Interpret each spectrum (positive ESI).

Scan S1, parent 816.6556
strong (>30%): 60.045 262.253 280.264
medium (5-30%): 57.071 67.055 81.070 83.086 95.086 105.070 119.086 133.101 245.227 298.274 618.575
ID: Fragments with one fitting formula: 133.101 C10H13+, 119.086 C9H11+, 105.070 C8H9+, 95.086 C7H11+, 83.086 C6H11+, 81.070 C6H9+, 67.055 C5H7+, 60.045 C2H6NO+, 57.071 C4H9+. Formula: undetermined. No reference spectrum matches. Retention 51 s.

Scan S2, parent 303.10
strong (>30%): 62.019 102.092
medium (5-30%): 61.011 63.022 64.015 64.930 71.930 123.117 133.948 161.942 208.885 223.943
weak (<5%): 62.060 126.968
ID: Fragments with one fitting formula: 123.117 C9H15+. Formula: undetermined. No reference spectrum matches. Retention 62 s.

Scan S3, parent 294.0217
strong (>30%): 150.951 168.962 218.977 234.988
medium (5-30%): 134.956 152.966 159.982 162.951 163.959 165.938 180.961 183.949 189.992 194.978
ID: Reads as inorganic or metal-containing ion. Estimated probability 0.65. Retention 64 s.

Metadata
Sample origin: Euphorbiaceae
MS platform: Q-Exactive Plus
Preparation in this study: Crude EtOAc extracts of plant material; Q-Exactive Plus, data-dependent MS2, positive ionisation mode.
Extract: ethyl acetate
Setting: New Caledonia
Method: Q-Exactive Plus, ddMS2, positive mode
Material: plant crude extract
Title: New Caledonian Euphorbiaceae part1
Accession: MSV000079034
